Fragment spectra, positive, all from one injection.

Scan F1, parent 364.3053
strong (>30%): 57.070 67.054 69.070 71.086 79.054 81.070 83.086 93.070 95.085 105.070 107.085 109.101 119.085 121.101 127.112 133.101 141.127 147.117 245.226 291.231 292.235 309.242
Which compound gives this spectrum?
By mass alone: 147.117 C11H15+, 133.101 C10H13+, 121.101 C9H13+, 119.085 C9H11+, 109.101 C8H13+, 107.085 C8H11+, 105.070 C8H9+, 95.085 C7H11+, 93.070 C7H9+, 83.086 C6H11+, 81.070 C6H9+, 79.054 C6H7+, 71.086 C5H11+, 69.070 C5H9+, 67.054 C5H7+, 57.070 C4H9+. Formula candidates: C19H42NO5+ (score 0.45, explains 85%). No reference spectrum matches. Eluted at 3.0 min.

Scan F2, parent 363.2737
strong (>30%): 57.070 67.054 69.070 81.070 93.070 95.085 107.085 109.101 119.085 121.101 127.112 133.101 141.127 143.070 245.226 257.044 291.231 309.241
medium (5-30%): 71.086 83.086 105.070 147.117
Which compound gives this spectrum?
Mass differences fit 3 H2O to 309.241. Formula candidates: C19H39O6+ (score 0.79, explains 96%). If right, neutral C19H38O6, [M+H]+. If C19H39O6+: assigned ions: 309.241 C19H33O3+, 291.231 C19H31O2+, 245.226 C18H29+, 147.117 C11H15+, 143.070 C7H11O3+, 141.127 C9H17O+, 133.101 C10H13+, 127.112 C8H15O+, 121.101 C9H13+, 119.085 C9H11+, 109.101 C8H13+, 107.085 C8H11+, 105.070 C8H9+, 95.085 C7H11+, 93.070 C7H9+, 83.086 C6H11+, 81.070 C6H9+, 71.086 C5H11+, 69.070 C5H9+, 67.054 C5H7+, 57.070 C4H9+. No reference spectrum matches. Eluted at 3.0 min.

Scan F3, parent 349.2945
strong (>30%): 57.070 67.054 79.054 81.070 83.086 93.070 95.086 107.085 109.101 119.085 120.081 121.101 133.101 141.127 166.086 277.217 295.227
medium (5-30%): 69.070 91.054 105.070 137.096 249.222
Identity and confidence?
By mass alone: 137.096 C9H13O+, 133.101 C10H13+, 121.101 C9H13+, 120.081 C8H10N+, 119.085 C9H11+, 109.101 C8H13+, 107.085 C8H11+, 105.070 C8H9+, 95.086 C7H11+, 93.070 C7H9+, 91.054 C7H7+, 83.086 C6H11+, 81.070 C6H9+, 79.054 C6H7+, 69.070 C5H9+, 67.054 C5H7+, 57.070 C4H9+. Formula: undetermined. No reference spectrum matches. Eluted at 3.0 min.

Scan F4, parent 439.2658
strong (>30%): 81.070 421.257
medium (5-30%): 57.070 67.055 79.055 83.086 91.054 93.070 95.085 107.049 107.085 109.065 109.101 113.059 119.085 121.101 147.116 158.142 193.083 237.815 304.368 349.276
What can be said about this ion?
Mass differences fit H2O to 421.257. Formula candidates: C22H40NaO7+ (score 0.62, explains 82%). If right, neutral C22H40O7, [M+Na]+. If C22H40NaO7+: main product ions: 421.257 C22H38NaO6+, 193.083 C9H14NaO3+, 147.116 C11H15+, 121.101 C9H13+, 119.085 C9H11+, 113.059 C6H9O2+, 109.101 C8H13+, 109.065 C7H9O+, 107.085 C8H11+, 107.049 C7H7O+, 95.085 C7H11+, 93.070 C7H9+, 91.054 C7H7+, 83.086 C6H11+, 81.070 C6H9+, 79.055 C6H7+, 67.055 C5H7+, 57.070 C4H9+. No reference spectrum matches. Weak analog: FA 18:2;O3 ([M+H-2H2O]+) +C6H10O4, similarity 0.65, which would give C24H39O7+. Eluted at 3.0 min.

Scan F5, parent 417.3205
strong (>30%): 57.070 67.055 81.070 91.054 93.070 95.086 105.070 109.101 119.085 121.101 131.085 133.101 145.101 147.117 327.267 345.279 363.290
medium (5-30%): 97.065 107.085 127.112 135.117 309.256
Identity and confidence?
Tentative composition C23H45O6+. Eluted at 3.0 min.
Peak formulas, by exact mass: 363.290 C23H39O3+ loss of 3 H2O; 345.279 C23H37O2+ loss of H8O4; 327.267 C23H35O+ loss of H10O5; 147.117 C11H15+; 145.101 C11H13+; 135.117 C10H15+; 133.101 C10H13+; 131.085 C10H11+; 127.112 C8H15O+; 121.101 C9H13+; 119.085 C9H11+; 109.101 C8H13+; 107.085 C8H11+; 105.070 C8H9+; 97.065 C6H9O+; 95.086 C7H11+; 93.070 C7H9+; 91.054 C7H7+; 81.070 C6H9+; 67.055 C5H7+; 57.070 C4H9+

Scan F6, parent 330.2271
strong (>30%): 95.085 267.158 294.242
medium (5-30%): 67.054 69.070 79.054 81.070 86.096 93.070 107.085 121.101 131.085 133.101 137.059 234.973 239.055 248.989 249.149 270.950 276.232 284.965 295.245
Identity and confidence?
By mass alone: 121.101 C9H13+, 107.085 C8H11+, 95.085 C7H11+, 93.070 C7H9+, 86.096 C5H12N+, 81.070 C6H9+, 79.054 C6H7+, 69.070 C5H9+, 67.054 C5H7+. Formula: undetermined. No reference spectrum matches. Eluted at 3.0 min.

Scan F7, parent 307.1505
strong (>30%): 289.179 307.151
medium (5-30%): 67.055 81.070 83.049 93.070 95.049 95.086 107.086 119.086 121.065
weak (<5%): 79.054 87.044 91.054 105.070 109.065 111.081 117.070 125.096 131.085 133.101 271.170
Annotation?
Tentative composition C15H24NaO5+. This ion alone may not settle the call. Eluted at 3.0 min.
Peak formulas, by exact mass: 307.151 C15H24NaO5+ (precursor); 133.101 C10H13+; 131.085 C10H11+; 125.096 C8H13O+; 121.065 C8H9O+; 119.086 C9H11+; 117.070 C9H9+; 111.081 C7H11O+; 109.065 C7H9O+; 107.086 C8H11+; 105.070 C8H9+; 95.086 C7H11+; 95.049 C6H7O+; 93.070 C7H9+; 91.054 C7H7+; 87.044 C4H7O2+; 83.049 C5H7O+; 81.070 C6H9+; 79.054 C6H7+; 67.055 C5H7+

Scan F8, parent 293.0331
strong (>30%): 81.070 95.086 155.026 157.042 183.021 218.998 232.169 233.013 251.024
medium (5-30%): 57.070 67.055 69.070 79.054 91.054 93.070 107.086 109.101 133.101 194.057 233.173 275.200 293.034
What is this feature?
Tentative composition C12H15Cl2O4+. Eluted at 3.0 min.
Peak formulas, by exact mass: 293.034 C12H15Cl2O4+ (precursor); 251.024 C10H13Cl2O3+ loss of C2H2O; 233.013 C10H11Cl2O2+ loss of C2H4O2; 218.998 C9H9Cl2O2+ loss of C3H6O2; 183.021 C9H8ClO2+; 157.042 C8H10ClO+; 155.026 C8H8ClO+; 133.101 C10H13+; 109.101 C8H13+; 107.086 C8H11+; 95.086 C7H11+; 93.070 C7H9+; 91.054 C7H7+; 81.070 C6H9+; 79.054 C6H7+; 69.070 C5H9+; 67.055 C5H7+; 57.070 C4H9+

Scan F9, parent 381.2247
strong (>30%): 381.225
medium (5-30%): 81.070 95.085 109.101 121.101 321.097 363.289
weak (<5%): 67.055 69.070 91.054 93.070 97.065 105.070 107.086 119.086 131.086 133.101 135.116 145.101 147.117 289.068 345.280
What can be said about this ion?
Tentative composition C21H33O6+. This ion alone may not settle the call. Eluted at 3.0 min.
Peak formulas, by exact mass: 381.225 C21H33O6+ (precursor); 147.117 C11H15+; 145.101 C11H13+; 135.116 C10H15+; 133.101 C10H13+; 131.086 C10H11+; 121.101 C9H13+; 119.086 C9H11+; 109.101 C8H13+; 107.086 C8H11+; 105.070 C8H9+; 97.065 C6H9O+; 95.085 C7H11+; 93.070 C7H9+; 91.054 C7H7+; 81.070 C6H9+; 69.070 C5H9+; 67.055 C5H7+

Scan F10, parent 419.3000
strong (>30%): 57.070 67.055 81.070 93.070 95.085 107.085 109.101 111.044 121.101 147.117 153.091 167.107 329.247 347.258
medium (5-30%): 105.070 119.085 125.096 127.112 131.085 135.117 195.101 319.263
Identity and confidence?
Formula candidates: C22H43O7+ (score 0.80, explains 100%). If right, neutral C22H42O7, [M+H]+. If C22H43O7+: main product ions: 347.258 C22H35O3+, 329.247 C22H33O2+, 319.263 C21H35O2+, 195.101 C11H15O3+, 167.107 C10H15O2+, 153.091 C9H13O2+, 147.117 C11H15+, 135.117 C10H15+, 131.085 C10H11+, 127.112 C8H15O+, 125.096 C8H13O+, 121.101 C9H13+, 119.085 C9H11+, 111.044 C6H7O2+, 109.101 C8H13+, 107.085 C8H11+, 105.070 C8H9+, 95.085 C7H11+, 93.070 C7H9+, 81.070 C6H9+, 67.055 C5H7+, 57.070 C4H9+. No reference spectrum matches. Eluted at 3.1 min.

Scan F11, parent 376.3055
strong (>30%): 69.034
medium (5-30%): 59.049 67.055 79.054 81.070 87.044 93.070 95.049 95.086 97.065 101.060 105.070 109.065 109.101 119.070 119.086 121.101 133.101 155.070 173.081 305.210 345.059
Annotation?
Likely formula C20H38O5 ([M+NH4]+, ion C20H42NO5+). Eluted at 3.1 min.
Peak formulas, by exact mass: 173.081 C8H13O4+; 155.070 C8H11O3+; 133.101 C10H13+; 121.101 C9H13+; 119.086 C9H11+; 119.070 C5H11O3+; 109.101 C8H13+; 109.065 C7H9O+; 105.070 C8H9+; 101.060 C5H9O2+; 97.065 C6H9O+; 95.086 C7H11+; 95.049 C6H7O+; 93.070 C7H9+; 87.044 C4H7O2+; 81.070 C6H9+; 79.054 C6H7+; 69.034 C4H5O+; 67.055 C5H7+; 59.049 C3H7O+

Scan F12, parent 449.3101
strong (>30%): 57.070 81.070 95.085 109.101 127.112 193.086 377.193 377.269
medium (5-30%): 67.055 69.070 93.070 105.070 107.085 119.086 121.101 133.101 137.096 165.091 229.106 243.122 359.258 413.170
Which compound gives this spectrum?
By mass alone: 137.096 C9H13O+, 133.101 C10H13+, 121.101 C9H13+, 119.086 C9H11+, 109.101 C8H13+, 107.085 C8H11+, 105.070 C8H9+, 95.085 C7H11+, 93.070 C7H9+, 81.070 C6H9+, 69.070 C5H9+, 67.055 C5H7+, 57.070 C4H9+. Formula: undetermined. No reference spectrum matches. Eluted at 3.1 min.

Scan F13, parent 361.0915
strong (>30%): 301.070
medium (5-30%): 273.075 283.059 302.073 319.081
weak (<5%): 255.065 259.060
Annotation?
Likely formula C18H16O8 ([M+H]+, ion C18H17O8+). Eluted at 3.1 min.
Peak formulas, by exact mass: 319.081 C16H15O7+ loss of C2H2O; 301.070 C16H13O6+ loss of C2H4O2; 283.059 C16H11O5+ loss of C2H6O3; 273.075 C15H13O5+ loss of C3H4O3; 259.060 C14H11O5+; 255.065 C15H11O4+

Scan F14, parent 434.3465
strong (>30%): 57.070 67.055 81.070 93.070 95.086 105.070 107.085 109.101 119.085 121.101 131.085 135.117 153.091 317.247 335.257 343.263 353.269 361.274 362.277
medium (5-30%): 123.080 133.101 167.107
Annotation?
By mass alone: 135.117 C10H15+, 133.101 C10H13+, 131.085 C10H11+, 121.101 C9H13+, 119.085 C9H11+, 109.101 C8H13+, 107.085 C8H11+, 105.070 C8H9+, 95.086 C7H11+, 93.070 C7H9+, 81.070 C6H9+, 67.055 C5H7+, 57.070 C4H9+. Formula candidates: C23H48NO6+ (score 0.42, explains 83%). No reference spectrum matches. Eluted at 3.1 min.

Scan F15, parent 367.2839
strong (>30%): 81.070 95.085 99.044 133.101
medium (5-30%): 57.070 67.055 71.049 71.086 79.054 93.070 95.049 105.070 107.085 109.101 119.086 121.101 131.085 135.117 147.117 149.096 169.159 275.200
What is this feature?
Probably FA 22:3;O2, C22H38O4, as [M+H]+. Eluted at 3.1 min.
Peak formulas, by exact mass: 169.159 C11H21O+; 149.096 C10H13O+; 147.117 C11H15+; 135.117 C10H15+; 133.101 C10H13+; 131.085 C10H11+; 121.101 C9H13+; 119.086 C9H11+; 109.101 C8H13+; 107.085 C8H11+; 105.070 C8H9+; 99.044 C5H7O2+; 95.085 C7H11+; 95.049 C6H7O+; 93.070 C7H9+; 81.070 C6H9+; 79.054 C6H7+; 71.086 C5H11+; 71.049 C4H7O+; 67.055 C5H7+; 57.070 C4H9+

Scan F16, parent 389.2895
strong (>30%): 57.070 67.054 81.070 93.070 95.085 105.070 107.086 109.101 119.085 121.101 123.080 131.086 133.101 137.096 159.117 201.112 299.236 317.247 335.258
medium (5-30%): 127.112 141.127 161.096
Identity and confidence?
Tentative composition C21H41O6+. This ion alone may not settle the call. Eluted at 3.1 min.
Peak formulas, by exact mass: 335.258 C21H35O3+ loss of 3 H2O; 317.247 C21H33O2+ loss of H8O4; 299.236 C21H31O+ loss of H10O5; 201.112 C10H17O4+; 161.096 C11H13O+; 159.117 C12H15+; 141.127 C9H17O+; 137.096 C9H13O+; 133.101 C10H13+; 131.086 C10H11+; 127.112 C8H15O+; 123.080 C8H11O+; 121.101 C9H13+; 119.085 C9H11+; 109.101 C8H13+; 107.086 C8H11+; 105.070 C8H9+; 95.085 C7H11+; 93.070 C7H9+; 81.070 C6H9+; 67.054 C5H7+; 57.070 C4H9+

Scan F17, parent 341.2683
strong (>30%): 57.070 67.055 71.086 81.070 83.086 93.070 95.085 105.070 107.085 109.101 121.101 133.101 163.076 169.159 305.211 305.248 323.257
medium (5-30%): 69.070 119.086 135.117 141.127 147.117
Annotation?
A weak lead: FA 20:2;O2, C20H36O4, [M+H]+. Eluted at 3.1 min.
Peak formulas, by exact mass: 323.257 C20H35O3+ loss of H2O; 305.248 C20H33O2+ loss of 2 H2O; 169.159 C11H21O+; 163.076 C10H11O2+; 147.117 C11H15+; 141.127 C9H17O+; 135.117 C10H15+; 133.101 C10H13+; 121.101 C9H13+; 119.086 C9H11+; 109.101 C8H13+; 107.085 C8H11+; 105.070 C8H9+; 95.085 C7H11+; 93.070 C7H9+; 83.086 C6H11+; 81.070 C6H9+; 71.086 C5H11+; 69.070 C5H9+; 67.055 C5H7+; 57.070 C4H9+

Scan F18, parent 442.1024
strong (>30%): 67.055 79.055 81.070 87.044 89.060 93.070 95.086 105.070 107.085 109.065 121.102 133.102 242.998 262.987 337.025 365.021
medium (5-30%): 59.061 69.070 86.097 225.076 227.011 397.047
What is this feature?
Mass differences fit C2H7N to 397.047. By mass alone: 133.102 C10H13+, 121.102 C9H13+, 109.065 C7H9O+, 107.085 C8H11+, 105.070 C8H9+, 95.086 C7H11+, 93.070 C7H9+, 89.060 C4H9O2+, 87.044 C4H7O2+, 86.097 C5H12N+, 81.070 C6H9+, 79.055 C6H7+, 69.070 C5H9+, 67.055 C5H7+, 59.061 C2H7N2+. Formula: undetermined. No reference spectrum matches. Eluted at 3.1 min.

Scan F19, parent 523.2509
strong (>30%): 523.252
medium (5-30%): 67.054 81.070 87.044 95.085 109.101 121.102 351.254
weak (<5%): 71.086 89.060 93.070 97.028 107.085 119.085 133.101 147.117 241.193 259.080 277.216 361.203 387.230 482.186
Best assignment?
By mass alone: 147.117 C11H15+, 133.101 C10H13+, 121.102 C9H13+, 119.085 C9H11+, 109.101 C8H13+, 107.085 C8H11+, 95.085 C7H11+, 93.070 C7H9+, 89.060 C4H9O2+, 87.044 C4H7O2+, 81.070 C6H9+, 71.086 C5H11+, 67.054 C5H7+. Formula candidates: C27H39O10+ (score 0.37, explains 92%); C25H40NaO10+ (score 0.26, explains 96%). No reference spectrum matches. Eluted at 3.2 min.

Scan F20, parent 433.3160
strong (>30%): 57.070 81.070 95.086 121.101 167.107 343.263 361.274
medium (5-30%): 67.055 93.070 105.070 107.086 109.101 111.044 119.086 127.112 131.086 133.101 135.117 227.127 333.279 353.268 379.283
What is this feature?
Formula candidates: C23H45O7+ (score 0.73, explains 100%). If right, neutral C23H44O7, [M+H]+. If C23H45O7+: main product ions: 379.283 C23H39O4+, 361.274 C23H37O3+, 353.268 C21H37O4+, 343.263 C23H35O2+, 333.279 C22H37O2+, 227.127 C12H19O4+, 167.107 C10H15O2+, 135.117 C10H15+, 133.101 C10H13+, 131.086 C10H11+, 127.112 C8H15O+, 121.101 C9H13+, 119.086 C9H11+, 111.044 C6H7O2+, 109.101 C8H13+, 107.086 C8H11+, 105.070 C8H9+, 95.086 C7H11+, 93.070 C7H9+, 81.070 C6H9+, 67.055 C5H7+, 57.070 C4H9+. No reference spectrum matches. Eluted at 3.2 min.

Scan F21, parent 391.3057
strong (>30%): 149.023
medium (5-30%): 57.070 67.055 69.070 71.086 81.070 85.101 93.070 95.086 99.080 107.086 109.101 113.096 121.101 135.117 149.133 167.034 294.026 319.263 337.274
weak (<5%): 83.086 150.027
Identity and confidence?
Likely formula C21H42O6 ([M+H]+, ion C21H43O6+). Class: Fatty Acyls. Eluted at 3.2 min.
Peak formulas, by exact mass: 337.274 C21H37O3+ loss of 3 H2O; 319.263 C21H35O2+ loss of H8O4; 149.133 C11H17+; 135.117 C10H15+; 121.101 C9H13+; 113.096 C7H13O+; 109.101 C8H13+; 107.086 C8H11+; 99.080 C6H11O+; 95.086 C7H11+; 93.070 C7H9+; 85.101 C6H13+; 83.086 C6H11+; 81.070 C6H9+; 71.086 C5H11+; 69.070 C5H9+; 67.055 C5H7+; 57.070 C4H9+

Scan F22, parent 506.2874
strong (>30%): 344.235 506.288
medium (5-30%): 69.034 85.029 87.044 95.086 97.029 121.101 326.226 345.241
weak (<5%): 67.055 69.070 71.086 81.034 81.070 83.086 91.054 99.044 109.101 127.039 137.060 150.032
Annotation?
A weak lead: PC 16:1;O, C24H46NO9P, [M+H-H2O]+. This scan alone may not settle the call. Eluted at 3.2 min.
Peak formulas, by exact mass: 506.288 C24H45NO8P+ (precursor); 344.235 C18H35NO3P+; 121.101 C9H13+; 97.029 C5H5O2+; 95.086 C7H11+; 91.054 C7H7+; 87.044 C4H7O2+; 85.029 C4H5O2+; 69.034 C4H5O+

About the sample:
Source given for the study: environmental samples
MS platform: Q Exactive
Preparation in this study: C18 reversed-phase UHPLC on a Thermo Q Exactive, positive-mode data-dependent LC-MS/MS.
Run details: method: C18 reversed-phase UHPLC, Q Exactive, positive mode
Title: EMP 500 Metabolomics
